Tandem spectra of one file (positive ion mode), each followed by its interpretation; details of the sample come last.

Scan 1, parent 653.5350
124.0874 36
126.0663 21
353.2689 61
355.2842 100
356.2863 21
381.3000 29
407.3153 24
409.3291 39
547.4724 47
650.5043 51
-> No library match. No confident formula. Low-mass fragments fit 126.0663 C5H8N3O+, 124.0874 C6H10N3+. Eluted at 671 s.

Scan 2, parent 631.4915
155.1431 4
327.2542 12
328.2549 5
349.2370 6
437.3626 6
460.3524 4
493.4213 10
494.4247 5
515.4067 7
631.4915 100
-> Tentative composition C37H68NaO6+. Eluted at 738 s.

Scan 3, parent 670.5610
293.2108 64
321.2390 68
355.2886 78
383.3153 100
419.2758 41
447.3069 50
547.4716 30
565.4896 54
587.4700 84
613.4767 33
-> Tentative composition C39H76NO7+. This ion alone may not settle the call. Eluted at 693 s.

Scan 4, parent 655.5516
355.2856 100 C21H39O4+
356.2899 12
383.3159 42 C23H43O4+
409.3303 31
410.3427 10
521.4600 27 C33H61O4+
549.4875 21
550.4934 10
565.4863 11 C35H65O5+ loss of C4H10O2
653.4748 19
-> Tentative composition C39H75O7+. Eluted at 692 s.

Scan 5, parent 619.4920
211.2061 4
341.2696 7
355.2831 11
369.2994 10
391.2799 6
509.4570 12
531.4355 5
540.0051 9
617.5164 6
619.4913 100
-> Likely formula C36H68O6 ([M+Na]+, ion C36H68NaO6+). Eluted at 767 s.

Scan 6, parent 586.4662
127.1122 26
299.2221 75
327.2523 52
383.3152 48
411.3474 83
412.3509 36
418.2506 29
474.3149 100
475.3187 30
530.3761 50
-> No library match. No confident formula. Low-mass fragments fit 127.1122 C8H15O+. Eluted at 670 s.

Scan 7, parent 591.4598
299.2212 6 C15H32NaO4+
313.2399 5
327.2511 12 C17H36NaO4+
349.2347 6
369.3010 6 C22H41O4+
481.4271 15 C30H57O4+
482.4291 6
503.4092 8 C30H56NaO4+ loss of C4H8O2
588.5492 6
591.4587 100 C34H64NaO6+ precursor
-> Tentative composition C34H64NaO6+. Eluted at 724 s.

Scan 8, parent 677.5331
155.0682 12 C6H12NaO3+
327.2536 8 C19H35O4+
355.2845 6
421.2930 5 C23H42NaO5+
523.4745 24 C33H63O4+
524.4829 6
545.4550 10 C33H62NaO4+
546.4641 4
675.5115 5
677.5334 100 C39H74NaO7+ precursor
-> Tentative composition C39H74NaO7+. Eluted at 755 s.

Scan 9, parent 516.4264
99.0817 23 C6H11O+
243.1580 100
244.1637 16
262.2532 23 C18H32N+
265.1422 15
327.2555 12 C19H35O4+
383.3159 59 C23H43O4+
405.2918 13
411.3471 84 C25H47O4+
412.3517 14
-> Composition C29H58NO6+; not identified further. Class: Glycerolipids. This ion alone may not settle the call. Confidence 0.97. Eluted at 648 s.

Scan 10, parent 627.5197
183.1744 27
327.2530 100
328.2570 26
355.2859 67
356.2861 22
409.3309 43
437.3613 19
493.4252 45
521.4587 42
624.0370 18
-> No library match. No confident formula. Eluted at 663 s.

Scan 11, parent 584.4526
99.0806 8 C6H11O+
243.1593 100 C13H23O4+
244.1633 14
265.2532 12 C18H33O+
285.2444 8 C17H33O3+
313.2756 7 C19H37O3+
409.3315 56 C25H45O4+
410.3347 17
437.3637 57 C27H49O4+
438.3678 17
-> Tentative composition C33H62NO7+. This spectrum alone may not be enough to confirm it. Confidence 0.57. Eluted at 650 s.

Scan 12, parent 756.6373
101.0710 9
224.2365 8
236.2377 100 C16H30N+
237.2390 17
254.2494 19 C16H32NO+
558.5672 7
576.5759 15 C38H74NO2+
577.5729 10 C42H73+
738.6312 6
753.5768 10
-> Probably HexCer 38:1;O2, C44H85NO8, as [M+H]+. Confidence 0.81. Eluted at 698 s.

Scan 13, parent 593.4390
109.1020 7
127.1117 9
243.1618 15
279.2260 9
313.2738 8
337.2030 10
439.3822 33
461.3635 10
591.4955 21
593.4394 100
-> Tentative composition C33H62NaO7+. This scan alone may not settle the call. Eluted at 653 s.

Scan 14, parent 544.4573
155.1447 33
271.1905 100 C15H27O4+
299.2227 93 C17H31O4+
327.2518 26
355.2863 74 C21H39O4+
383.3156 21
411.3457 73
412.3554 20
439.3815 83 C27H51O4+
440.3831 21
-> Likely formula C31H58O6 ([M+NH4]+, ion C31H62NO6+). Class: Glycerolipids. This scan alone may not settle the call. Confidence 0.93. Eluted at 672 s.

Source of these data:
Source given for the study: food metagenome
Instrument: maXis
This injection: material: yogurt; method: C18 reversed-phase UHPLC, maXis Impact, positive mode; extract: ethanol
Dataset: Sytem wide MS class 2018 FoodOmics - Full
Tags: GFOP, MS course project, food, beverage, tomato, tea
